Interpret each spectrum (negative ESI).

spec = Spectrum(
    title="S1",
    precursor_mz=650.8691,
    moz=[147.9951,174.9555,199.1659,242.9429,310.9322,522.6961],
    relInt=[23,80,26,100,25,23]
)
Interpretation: Likely inorganic or metal-containing ion. A better scan would help confirm this. Retention 6.0 min. Energy setting: 25.

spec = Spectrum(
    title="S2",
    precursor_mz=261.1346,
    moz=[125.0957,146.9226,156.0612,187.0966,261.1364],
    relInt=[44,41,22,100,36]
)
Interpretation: Best ion formula, uncertain: C12H21O6-. Retention 6.0 min. Energy setting: 25.

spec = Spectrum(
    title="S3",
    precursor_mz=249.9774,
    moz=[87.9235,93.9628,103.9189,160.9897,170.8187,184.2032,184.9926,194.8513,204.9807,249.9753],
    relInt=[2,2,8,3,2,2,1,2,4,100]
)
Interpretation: Likely inorganic or metal-containing ion. A better scan would help confirm this. Retention 6.0 min. Energy setting: 25.

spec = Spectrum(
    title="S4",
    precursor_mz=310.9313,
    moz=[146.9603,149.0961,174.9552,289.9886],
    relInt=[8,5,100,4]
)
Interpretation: Likely inorganic or metal-containing ion. The spectrum may be mixed. Retention 6.0 min. Energy setting: 25.

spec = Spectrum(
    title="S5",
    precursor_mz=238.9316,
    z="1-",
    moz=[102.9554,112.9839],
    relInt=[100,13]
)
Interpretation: Likely inorganic or metal-containing ion. A better scan would help confirm this. Retention 6.1 min. Energy setting: 25.

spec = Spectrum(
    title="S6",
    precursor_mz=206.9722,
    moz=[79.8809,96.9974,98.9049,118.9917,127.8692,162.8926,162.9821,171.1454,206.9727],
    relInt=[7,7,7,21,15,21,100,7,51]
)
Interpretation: Likely inorganic or metal-containing ion. Retention 6.1 min. Energy setting: 25.

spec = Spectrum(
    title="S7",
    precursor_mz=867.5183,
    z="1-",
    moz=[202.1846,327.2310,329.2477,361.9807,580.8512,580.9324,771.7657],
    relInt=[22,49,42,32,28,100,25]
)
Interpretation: Best ion formula, uncertain: C50H76O10P-. Some main peaks are unassigned, so the spectrum may be mixed. Retention 6.1 min. Energy setting: 25.

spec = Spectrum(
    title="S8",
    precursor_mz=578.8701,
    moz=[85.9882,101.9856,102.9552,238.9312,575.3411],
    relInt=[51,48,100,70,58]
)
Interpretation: Likely inorganic or metal-containing ion. Retention 6.1 min. Energy setting: 25.

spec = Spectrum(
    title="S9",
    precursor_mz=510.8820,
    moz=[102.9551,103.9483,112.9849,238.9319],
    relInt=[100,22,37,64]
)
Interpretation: Likely inorganic or metal-containing ion. Retention 6.1 min. Energy setting: 25.

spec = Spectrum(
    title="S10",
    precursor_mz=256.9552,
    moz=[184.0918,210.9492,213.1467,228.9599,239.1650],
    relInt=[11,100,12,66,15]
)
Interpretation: Likely inorganic or metal-containing ion. The spectrum may be mixed. Retention 6.1 min. Energy setting: 25.

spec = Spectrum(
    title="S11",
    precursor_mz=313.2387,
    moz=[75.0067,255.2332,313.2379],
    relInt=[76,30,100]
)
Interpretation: Best ion formula, uncertain: C18H33O4-. A better scan would help confirm this. Retention 6.1 min. Energy setting: 25.

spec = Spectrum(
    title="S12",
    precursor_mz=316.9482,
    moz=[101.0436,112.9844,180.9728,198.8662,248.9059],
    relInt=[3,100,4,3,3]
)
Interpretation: Likely inorganic or metal-containing ion. Retention 6.1 min. Energy setting: 25.

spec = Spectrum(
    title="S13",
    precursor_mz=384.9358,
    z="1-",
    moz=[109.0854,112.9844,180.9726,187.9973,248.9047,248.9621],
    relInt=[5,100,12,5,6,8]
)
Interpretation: Likely salt cluster ion: C6O6F9Na2-. Retention 6.1 min. Energy setting: 25.

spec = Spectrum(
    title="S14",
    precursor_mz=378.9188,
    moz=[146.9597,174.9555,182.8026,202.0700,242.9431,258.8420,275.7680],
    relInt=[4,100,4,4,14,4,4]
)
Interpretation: Likely inorganic or metal-containing ion. Retention 6.1 min. Energy setting: 25.

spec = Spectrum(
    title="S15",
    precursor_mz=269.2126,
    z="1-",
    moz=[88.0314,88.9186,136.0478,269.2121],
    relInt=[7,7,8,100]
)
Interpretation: Best ion formula, uncertain: C16H29O3-. A better scan would help confirm this. Retention 6.1 min. Energy setting: 25.

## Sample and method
Instrument: Thermo Q Exactive Orbitrap
Study design: Targeted lipidomics of RCC4 clear cell renal carcinoma cells comparing STBD1 knockdown with control shRNA cells. The study asks how STBD1 affects lipid composition and lipid droplet metabolism. Runs were acquired in positive and negative ion mode, with pooled QC runs.
Method: negative ion mode
Run type: pooled QC
Run details: sample source: Renal cancer cells (RCC4) Factor Value[Ion; material: Renal cancer cells (RCC4); chromatography: Reversed phase; ACQUITY UPLC CSH C18 (150 x 2.1mm,1.7um)
Data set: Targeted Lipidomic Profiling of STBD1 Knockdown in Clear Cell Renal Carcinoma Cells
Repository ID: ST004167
